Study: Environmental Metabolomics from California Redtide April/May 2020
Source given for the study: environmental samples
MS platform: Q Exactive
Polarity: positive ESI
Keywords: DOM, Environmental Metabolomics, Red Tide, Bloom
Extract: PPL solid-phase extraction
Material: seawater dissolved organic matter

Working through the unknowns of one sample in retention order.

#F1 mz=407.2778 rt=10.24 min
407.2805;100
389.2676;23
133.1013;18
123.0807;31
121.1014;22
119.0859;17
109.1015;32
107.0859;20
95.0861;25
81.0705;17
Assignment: Tentative composition C22H40NaO5+. This ion alone may not settle the call. Confidence 0.75.
Peak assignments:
- 81.0705 = C6H9+
- 95.0861 = C7H11+
- 107.0859 = C8H11+
- 109.1015 = C8H13+
- 119.0859 = C9H11+
- 389.2676 = C22H38NaO4+
- 407.2805 = C22H40NaO5+ (precursor)

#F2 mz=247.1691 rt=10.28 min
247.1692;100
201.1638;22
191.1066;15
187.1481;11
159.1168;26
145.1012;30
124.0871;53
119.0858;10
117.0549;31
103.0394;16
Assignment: Composition C16H23O2+; not identified further. Confidence 1.00.
Peak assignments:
- 119.0858 = C9H11+
- 159.1168 = C12H15+
- 187.1481 = C14H19+
- 191.1066 = C12H15O2+
- 201.1638 = C15H21+
- 247.1692 = C16H23O2+ (precursor)

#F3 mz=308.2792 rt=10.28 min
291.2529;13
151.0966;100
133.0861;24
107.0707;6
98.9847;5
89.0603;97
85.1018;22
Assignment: Tentatively 2-[2-(2-decoxyethoxy)ethoxy]ethanol, CCCCCCCCCCOCCOCCOCCO or a related isomer (C16H34O4, [M+NH4]+). Likely class: Organooxygen compounds. Confidence 0.56.
Peak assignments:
- 85.1018 = C6H13+
- 107.0707 = C4H11O3+
- 151.0966 = C6H15O4+
Ranked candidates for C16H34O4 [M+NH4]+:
- 2-[2-(2-decoxyethoxy)ethoxy]ethanol, CCCCCCCCCCOCCOCCOCCO: 0.56
- 2-[2-[2-(8-methylnonoxy)ethoxy]ethoxy]ethanol, CC(C)CCCCCCCOCCOCCOCCO: 0.11
- something else: 0.33

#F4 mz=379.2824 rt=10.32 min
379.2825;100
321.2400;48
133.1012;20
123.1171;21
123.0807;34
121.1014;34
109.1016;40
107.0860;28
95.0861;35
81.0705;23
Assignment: By mass alone: 123.1171 C9H15+, 109.1016 C8H13+, 107.0860 C8H11+, 95.0861 C7H11+, 81.0705 C6H9+.

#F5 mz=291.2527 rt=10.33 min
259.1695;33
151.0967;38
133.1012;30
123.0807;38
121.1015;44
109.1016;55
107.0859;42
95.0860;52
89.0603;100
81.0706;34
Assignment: Tentatively 2-[2-(2-decoxyethoxy)ethoxy]ethanol, CCCCCCCCCCOCCOCCOCCO or a related isomer (C16H34O4, [M+H]+). Confidence 0.50.
Peak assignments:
- 81.0706 = C6H9+
- 95.0860 = C7H11+
- 107.0859 = C8H11+
- 109.1016 = C8H13+
- 151.0967 = C6H15O4+
Ranked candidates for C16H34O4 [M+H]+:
- 2-[2-(2-decoxyethoxy)ethoxy]ethanol, CCCCCCCCCCOCCOCCOCCO: 0.27
- something else: 0.73

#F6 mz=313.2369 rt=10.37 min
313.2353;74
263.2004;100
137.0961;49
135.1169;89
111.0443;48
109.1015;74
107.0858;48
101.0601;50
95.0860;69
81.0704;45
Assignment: By mass alone: 137.0961 C9H13O+, 135.1169 C10H15+, 111.0443 C6H7O2+, 109.1015 C8H13+, 107.0858 C8H11+, 101.0601 C5H9O2+, 95.0860 C7H11+, 81.0704 C6H9+.

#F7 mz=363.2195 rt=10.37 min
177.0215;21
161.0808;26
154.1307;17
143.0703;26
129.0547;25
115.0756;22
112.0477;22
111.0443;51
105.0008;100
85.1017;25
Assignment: Ion C18H35O5S+, likely [M+H]+ of C18H34O5S; structure open. Likely class: Carboxylic acids and derivatives. A better scan would help confirm this. Confidence 0.91.
Peak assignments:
- 85.1017 = C6H13+
- 105.0008 = C3H5O2S+
- 111.0443 = C6H7O2+
- 115.0756 = C6H11O2+
- 129.0547 = C6H9O3+
- 143.0703 = C7H11O3+
- 161.0808 = C7H13O4+
- 177.0215 = C6H9O4S+
Ranked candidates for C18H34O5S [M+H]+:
- CCCCCCCCCCCCOC(=O)CCS(=O)CCC(=O)O (in silico): 0.11
- something else: 0.89

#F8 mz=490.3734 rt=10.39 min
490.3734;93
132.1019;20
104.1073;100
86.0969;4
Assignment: Likely LDGCC 16:0, CCCCCCCCCCCCCCCC(=O)OCC(O)COC(OCC[N+](C)(C)C)C(=O)[O-] or a close isomer (C26H51NO7, [M+H]+). Confidence 0.84.
Peak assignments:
- 104.1073 = C5H14NO+
- 132.1019 = C6H14NO2+
- 490.3734 = C26H52NO7+ (precursor)
Ranked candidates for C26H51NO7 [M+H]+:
- LDGCC 16:0, CCCCCCCCCCCCCCCC(=O)OCC(O)COC(OCC[N+](C)(C)C)C(=O)[O-]: 0.84
- something else: 0.16

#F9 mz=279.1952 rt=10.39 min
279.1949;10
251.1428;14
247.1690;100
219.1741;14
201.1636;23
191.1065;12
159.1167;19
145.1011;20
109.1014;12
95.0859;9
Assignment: Composition C17H27O3+; not identified further.

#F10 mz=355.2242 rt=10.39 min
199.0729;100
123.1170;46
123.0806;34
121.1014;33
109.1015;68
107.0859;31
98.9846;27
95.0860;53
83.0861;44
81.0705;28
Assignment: Ion C16H36O6P+, likely [M+H]+ of C16H35O6P; structure open. Confidence 0.78.
Peak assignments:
- 81.0705 = C6H9+
- 83.0861 = C6H11+
- 95.0860 = C7H11+
- 98.9846 = H4O4P+
- 107.0859 = C8H11+
- 109.1015 = C8H13+
- 123.1170 = C9H15+
- 199.0729 = C6H16O5P+
Ranked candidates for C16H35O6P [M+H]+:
- CCCCOCCOP(=O)(OCCCC)OCCOCCCC (in silico): 0.21
- something else: 0.79

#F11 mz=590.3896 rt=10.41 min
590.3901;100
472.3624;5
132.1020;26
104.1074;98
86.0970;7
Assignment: Candidate ion formulas, none certain: C30H56NO10+ 0.81. By mass alone: 132.1020 C6H14NO2+, 104.1074 C5H14NO+, 86.0970 C5H12N+. Often a marker: 104.1074 (choline); isomers are possible.

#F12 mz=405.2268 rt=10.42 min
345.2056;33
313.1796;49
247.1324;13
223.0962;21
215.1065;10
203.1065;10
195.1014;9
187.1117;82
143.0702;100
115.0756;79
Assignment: Ion C23H33O6+, likely [M+H]+ of C23H32O6; structure open. Confidence 0.85.
Peak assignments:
- 115.0756 = C6H11O2+
- 143.0702 = C7H11O3+
- 187.1117 = C13H15O+
- 195.1014 = C11H15O3+
- 203.1065 = C13H15O2+
- 215.1065 = C14H15O2+

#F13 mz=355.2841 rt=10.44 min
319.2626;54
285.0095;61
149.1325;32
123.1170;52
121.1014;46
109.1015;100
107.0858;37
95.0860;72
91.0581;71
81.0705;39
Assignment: Ion C21H39O4+, likely [M+H]+ of C21H38O4; structure open. Confidence 0.83.
Peak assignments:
- 81.0705 = C6H9+
- 95.0860 = C7H11+
- 107.0858 = C8H11+
- 109.1015 = C8H13+
- 123.1170 = C9H15+
- 149.1325 = C11H17+

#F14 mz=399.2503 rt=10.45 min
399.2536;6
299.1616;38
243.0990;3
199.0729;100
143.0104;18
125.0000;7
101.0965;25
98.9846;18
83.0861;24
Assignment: [M+H]+ of C18H39O7P, probably Tri(butoxyethyl)phosphate, CCCCOCCOP(=O)(OCCOCCCC)OCCOCCCC. Likely class: Organic phosphoric acids and derivatives. Confidence 0.90.
Peak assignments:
- 83.0861 = C6H11+
- 98.9846 = H4O4P+
- 101.0965 = C6H13O+ from *CCOCCCC
- 125.0000 = C2H6O4P+
- 143.0104 = C2H8O5P+
- 199.0729 = C6H16O5P+
- 399.2536 = C18H40O7P+ (precursor)
Ranked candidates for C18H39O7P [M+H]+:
- Tri(butoxyethyl)phosphate, CCCCOCCOP(=O)(OCCOCCCC)OCCOCCCC: 0.90
- something else: 0.10

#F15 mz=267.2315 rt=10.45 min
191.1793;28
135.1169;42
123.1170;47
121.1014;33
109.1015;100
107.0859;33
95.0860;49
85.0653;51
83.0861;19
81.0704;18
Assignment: Ion C17H31O2+, likely [M+H]+ of C17H30O2; structure open. Confidence 0.80.
Peak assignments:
- 81.0704 = C6H9+
- 83.0861 = C6H11+
- 85.0653 = C5H9O+
- 95.0860 = C7H11+
- 107.0859 = C8H11+
- 109.1015 = C8H13+
- 123.1170 = C9H15+
- 135.1169 = C10H15+
- 191.1793 = C14H23+
